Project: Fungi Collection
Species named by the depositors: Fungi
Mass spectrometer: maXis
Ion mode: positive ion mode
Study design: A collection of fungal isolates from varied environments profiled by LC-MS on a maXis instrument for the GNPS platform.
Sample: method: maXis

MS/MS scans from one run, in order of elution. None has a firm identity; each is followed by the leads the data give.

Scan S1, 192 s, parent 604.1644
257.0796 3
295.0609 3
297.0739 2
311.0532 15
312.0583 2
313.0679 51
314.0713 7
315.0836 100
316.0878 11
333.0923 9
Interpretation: Ranked ion formulas (unconfirmed): C28H30NO14+ (score 0.34, explains 100%).

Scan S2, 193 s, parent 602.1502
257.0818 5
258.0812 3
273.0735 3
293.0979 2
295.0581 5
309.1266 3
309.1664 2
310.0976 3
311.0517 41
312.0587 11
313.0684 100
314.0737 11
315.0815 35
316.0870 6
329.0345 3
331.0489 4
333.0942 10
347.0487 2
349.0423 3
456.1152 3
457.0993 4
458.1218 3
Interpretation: Ranked ion formulas (unconfirmed): C28H28NO14+ (score 0.25, explains 100%).

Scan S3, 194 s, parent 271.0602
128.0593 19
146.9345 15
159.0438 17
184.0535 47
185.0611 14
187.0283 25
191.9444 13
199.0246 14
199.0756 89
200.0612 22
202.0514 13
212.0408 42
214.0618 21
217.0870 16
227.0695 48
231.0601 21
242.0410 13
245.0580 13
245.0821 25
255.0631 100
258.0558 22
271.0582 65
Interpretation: Mass differences fit CO2 to 227.0695, C3H2O3 to 185.0611. The ion is C15H11O5+.

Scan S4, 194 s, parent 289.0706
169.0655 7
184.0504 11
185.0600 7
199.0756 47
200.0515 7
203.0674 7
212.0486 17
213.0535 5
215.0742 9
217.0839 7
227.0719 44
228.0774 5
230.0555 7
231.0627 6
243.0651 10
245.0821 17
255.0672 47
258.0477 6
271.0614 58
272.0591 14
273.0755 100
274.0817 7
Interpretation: Mass differences fit H2O to 271.0614, CO2 to 245.0821, CH2O2 to 243.0651. C15H13O6+; most likely C15H12O6 as [M+H]+. No structure assigned. Estimated probability 0.97.

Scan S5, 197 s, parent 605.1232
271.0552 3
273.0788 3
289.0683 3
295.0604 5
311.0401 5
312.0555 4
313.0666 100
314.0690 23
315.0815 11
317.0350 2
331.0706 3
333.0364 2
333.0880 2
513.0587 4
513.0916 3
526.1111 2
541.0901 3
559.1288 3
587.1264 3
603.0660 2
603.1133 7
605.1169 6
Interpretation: Ranked ion formulas (unconfirmed): C24H30O16P+ (score 0.08, explains 94%).

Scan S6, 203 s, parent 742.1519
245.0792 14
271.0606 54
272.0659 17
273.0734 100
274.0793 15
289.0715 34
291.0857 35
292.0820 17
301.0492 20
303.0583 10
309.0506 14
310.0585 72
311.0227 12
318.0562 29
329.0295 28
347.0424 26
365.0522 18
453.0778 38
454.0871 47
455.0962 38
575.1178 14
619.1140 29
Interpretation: Ranked ion formulas (unconfirmed): C41H28NO13+ (score 0.09, explains 100%).

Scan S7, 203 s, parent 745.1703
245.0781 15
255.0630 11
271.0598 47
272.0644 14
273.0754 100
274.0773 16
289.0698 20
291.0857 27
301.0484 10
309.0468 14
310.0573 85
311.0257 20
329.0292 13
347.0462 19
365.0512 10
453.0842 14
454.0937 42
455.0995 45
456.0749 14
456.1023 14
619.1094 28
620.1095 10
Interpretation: Ranked ion formulas (unconfirmed): C33H33N2O18+ (score 0.08, explains 100%).

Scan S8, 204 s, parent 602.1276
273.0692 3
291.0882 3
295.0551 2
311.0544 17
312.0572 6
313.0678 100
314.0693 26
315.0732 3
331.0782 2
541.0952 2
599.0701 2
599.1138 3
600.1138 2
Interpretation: Ranked ion formulas (unconfirmed): C31H24NO12+ (score 0.12, explains 90%).

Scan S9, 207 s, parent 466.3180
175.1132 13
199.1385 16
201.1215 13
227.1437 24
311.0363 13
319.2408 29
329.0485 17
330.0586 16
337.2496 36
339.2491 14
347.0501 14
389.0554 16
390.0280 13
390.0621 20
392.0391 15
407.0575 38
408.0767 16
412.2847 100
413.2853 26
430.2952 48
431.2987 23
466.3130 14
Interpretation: Mass differences fit 2 H2O to 430.2952, 3 H2O to 412.2847. [M+H]+ of C26H43NO6; a weak lead is glycocholic acid, CC(CCC(=O)NCC(=O)O)C1CCC2C3C(O)CC4CC(O)CCC4(C)C3CC(O)C12C or something close to it. Likely class: Steroids and steroid derivatives. Estimated probability 0.56.
Chance of each structure for C26H43NO6 [M+H]+: glycocholic acid, CC(CCC(=O)NCC(=O)O)C1CCC2C3C(O)CC4CC(O)CCC4(C)C3CC(O)C12C: 0.07; glycohyocholic acid, CC(CCC(=O)NCC(=O)O)C1CCC2C3C(O)C(O)C4CC(O)CCC4(C)C3CCC12C: 0.06; CC(CCC(=O)NCC(=O)O)C1CCC2C3CC(O)C4C(O)CCCC4(C)C3CC(O)C12C: 0.05; CC(CCC(=O)NCC(=O)O)C1CCC2C3(O)CCC4CC(O)CCC4(C)C3CC(O)C12C: 0.04; CC(CCC(=O)NCC(=O)O)C1CCC2C3CC(O)C4(O)CC(O)CCC4(C)C3CCC12C: 0.03; none of these: 0.75

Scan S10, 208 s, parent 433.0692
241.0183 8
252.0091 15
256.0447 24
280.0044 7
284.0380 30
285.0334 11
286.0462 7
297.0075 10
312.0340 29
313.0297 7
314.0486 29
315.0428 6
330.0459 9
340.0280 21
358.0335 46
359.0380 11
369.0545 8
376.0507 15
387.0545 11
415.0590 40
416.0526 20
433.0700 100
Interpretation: Mass differences fit H2O to 415.0590, CH2O2 + H2O to 369.0545.

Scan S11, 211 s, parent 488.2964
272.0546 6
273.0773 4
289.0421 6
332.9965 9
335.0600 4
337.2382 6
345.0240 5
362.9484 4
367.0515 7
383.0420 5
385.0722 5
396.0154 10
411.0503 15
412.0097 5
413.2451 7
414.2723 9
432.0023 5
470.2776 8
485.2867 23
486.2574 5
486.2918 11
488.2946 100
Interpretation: The ion is C26H43NNaO6+. This ion alone may not settle the call.

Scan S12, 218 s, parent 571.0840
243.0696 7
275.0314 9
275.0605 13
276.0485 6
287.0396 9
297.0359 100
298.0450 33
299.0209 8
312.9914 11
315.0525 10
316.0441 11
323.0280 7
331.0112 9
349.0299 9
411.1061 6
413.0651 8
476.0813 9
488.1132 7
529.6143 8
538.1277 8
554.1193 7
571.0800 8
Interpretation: Ranked ion formulas (unconfirmed): C23H24O15P+ (score 0.12, explains 88%).

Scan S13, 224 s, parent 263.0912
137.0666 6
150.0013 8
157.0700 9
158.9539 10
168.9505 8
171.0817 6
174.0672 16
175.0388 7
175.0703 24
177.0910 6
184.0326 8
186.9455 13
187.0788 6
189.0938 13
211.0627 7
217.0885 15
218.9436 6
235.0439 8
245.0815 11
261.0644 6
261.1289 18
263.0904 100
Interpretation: Mass differences fit H2O to 245.0815, C3H2O3 to 177.0910. Best ion formula, uncertain: C14H15O5+.

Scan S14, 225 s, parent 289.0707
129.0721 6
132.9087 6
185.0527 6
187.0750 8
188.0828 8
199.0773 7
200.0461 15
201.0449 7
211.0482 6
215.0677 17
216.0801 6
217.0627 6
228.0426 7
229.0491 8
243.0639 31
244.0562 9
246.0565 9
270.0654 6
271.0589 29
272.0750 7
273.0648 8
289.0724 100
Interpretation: Mass differences fit H2O to 271.0589, CH2O2 to 243.0639, C2H4O2 to 229.0491. Fragment formulas: 271.0589 C15H11O5+, 243.0639 C14H11O4+, 187.0750 C12H11O2+. C15H13O6+; most likely C15H12O6 as [M+H]+. No structure assigned.

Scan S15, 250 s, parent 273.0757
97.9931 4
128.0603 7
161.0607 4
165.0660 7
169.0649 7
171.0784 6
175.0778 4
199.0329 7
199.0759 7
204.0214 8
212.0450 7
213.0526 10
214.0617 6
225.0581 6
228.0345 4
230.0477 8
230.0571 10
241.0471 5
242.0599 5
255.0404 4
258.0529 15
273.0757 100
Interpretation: Mass differences fit C2H2O3 to 199.0759. Peaks explained: 213.0526 C13H9O3+, 199.0759 C13H11O2+, 169.0649 C12H9O+. C15H13O5+; most likely C15H12O5 as [M+H]+. No structure assigned. Estimated probability 0.82.
Chance of each structure for C15H12O5 [M+H]+: alternariol monomethyl ether, COc1cc(O)c2c(=O)oc3cc(O)cc(C)c3c2c1: 0.10; 3,10-dihydroxy-8-methoxy-1-methylbenzo[c]chromen-6-one, COc1cc(O)c2c(c1)c(=O)oc1cc(O)cc(C)c12: 0.04; 3,7-dihydroxy-9-methoxy-2-methylbenzo[c]chromen-6-one, COc1cc(O)c2c(=O)oc3cc(O)c(C)cc3c2c1: 0.03; none of these: 0.83

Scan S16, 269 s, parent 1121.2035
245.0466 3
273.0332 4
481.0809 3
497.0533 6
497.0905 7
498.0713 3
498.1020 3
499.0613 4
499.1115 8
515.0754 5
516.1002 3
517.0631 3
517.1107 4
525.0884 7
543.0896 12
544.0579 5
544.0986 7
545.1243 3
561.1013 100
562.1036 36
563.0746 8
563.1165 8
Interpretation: Best ion formula, uncertain: C58H41O24+. This ion alone may not settle the call. Much of the strong signal is not assigned to this ion.

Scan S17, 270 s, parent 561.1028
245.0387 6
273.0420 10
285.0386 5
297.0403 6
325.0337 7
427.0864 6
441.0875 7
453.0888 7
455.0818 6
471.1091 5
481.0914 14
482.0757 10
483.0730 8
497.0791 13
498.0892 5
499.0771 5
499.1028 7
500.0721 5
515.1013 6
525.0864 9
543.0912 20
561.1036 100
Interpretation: Mass differences fit H2O to 543.0912, 2 H2O to 525.0864, CH2O2 to 515.1013. Fragments: 543.0912 C29H19O11+, 481.0914 C28H17O8+. Best ion formula, uncertain: C29H21O12+. Estimated probability 0.82.
Chance of each structure for C29H20O12 [M+H]+: Verrulactone E, COc1cc(O)c2c(c1)C1=CC(=O)C3(O)c4c(OC)cc(O)c5c(=O)oc6cc(O)c(O)c(c6c45)C3C1(C)OC2=O: 0.10; Alternarlactone B, COc1cc(O)c2c(c1)C1=CC(=O)C3(O)Oc4c(O)cc5oc(=O)c6c(O)cc(OC)cc6c5c4C3C1(C)OC2=O: 0.05; none of these: 0.85

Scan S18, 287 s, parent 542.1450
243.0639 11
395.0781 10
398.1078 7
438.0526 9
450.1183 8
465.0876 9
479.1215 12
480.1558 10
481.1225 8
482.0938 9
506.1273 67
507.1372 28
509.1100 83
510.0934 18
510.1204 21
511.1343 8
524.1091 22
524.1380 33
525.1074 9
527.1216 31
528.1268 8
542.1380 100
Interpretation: Mass differences fit H2O to 524.1380, CH4O to 510.1204, 2 H2O to 506.1273. Ranked ion formulas (unconfirmed): C30H24NO9+ (score 0.63, explains 94%); C27H28NO9S+ (score 0.33, explains 100%). Top candidate: [M+H]+ of C30H23NO9.

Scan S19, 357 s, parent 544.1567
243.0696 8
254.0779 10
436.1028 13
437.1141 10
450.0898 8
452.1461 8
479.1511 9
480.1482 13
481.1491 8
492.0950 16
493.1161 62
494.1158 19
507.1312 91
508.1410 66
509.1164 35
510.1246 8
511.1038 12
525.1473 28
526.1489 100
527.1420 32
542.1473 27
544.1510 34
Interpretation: Mass differences fit H2O to 526.1489, H2O + NH3 to 509.1164. Ranked ion formulas (unconfirmed): C21H31NNaO14+ (score 0.15, explains 88%).

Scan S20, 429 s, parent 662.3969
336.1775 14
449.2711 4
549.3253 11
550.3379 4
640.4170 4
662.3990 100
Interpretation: Likely Enniatin B, CC(C)C1OC(=O)C(C(C)C)N(C)C(=O)C(C(C)C)OC(=O)C(C(C)C)N(C)C(=O)C(C(C)C)OC(=O)C(C(C)C)N(C)C1=O or a close isomer (C33H57N3O9, [M+Na]+). Estimated probability 0.83.
Chance of each structure for C33H57N3O9 [M+Na]+: Enniatin B, CC(C)C1OC(=O)C(C(C)C)N(C)C(=O)C(C(C)C)OC(=O)C(C(C)C)N(C)C(=O)C(C(C)C)OC(=O)C(C(C)C)N(C)C1=O: 0.48; Cordycecin A, CC(C)CC1NC(=O)C(C(C)C)OC(=O)C(CC(C)C)NC(=O)C(C(C)C)OC(=O)C(CC(C)C)NC(=O)C(C(C)C)OC1=O: 0.06; none of these: 0.46

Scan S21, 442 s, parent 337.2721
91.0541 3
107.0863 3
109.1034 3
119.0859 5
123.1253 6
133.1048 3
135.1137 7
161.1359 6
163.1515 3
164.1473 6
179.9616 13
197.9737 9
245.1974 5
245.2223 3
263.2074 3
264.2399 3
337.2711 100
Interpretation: The ion is C21H37O3+. This ion alone may not settle the call.

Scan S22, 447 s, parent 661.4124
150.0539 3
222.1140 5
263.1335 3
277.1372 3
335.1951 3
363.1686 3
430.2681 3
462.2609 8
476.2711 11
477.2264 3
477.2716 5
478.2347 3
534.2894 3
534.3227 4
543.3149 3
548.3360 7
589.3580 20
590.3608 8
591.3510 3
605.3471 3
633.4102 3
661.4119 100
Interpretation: Mass differences fit C4H8 to 605.3471. Fragments: 605.3471 C29H50N4NaO8+, 477.2264 C21H34N4NaO7+, 222.1140 C12H16NO3+. C33H58N4NaO8+; most likely C33H58N4O8 as [M+Na]+. No structure assigned. Likely class: Peptidomimetics. Estimated probability 0.86.
Chance of each structure for C33H58N4O8 [M+Na]+: CC(C)CC1NC(=O)C(C(C)C)NC(=O)CC(C)COC(=O)C(CC(C)C)N(C)C(=O)C(C(C)C)NC(=O)C(C(C)C)OC1=O: 0.07; Sporidesmolide-I, CC(C)CC1N=C(O)C(C(C)C)N=C(O)C(C(C)C)OC(=O)C(CC(C)C)N(C)C(=O)C(C(C)C)N=C(O)C(C(C)C)OC1=O: 0.05; none of these: 0.88
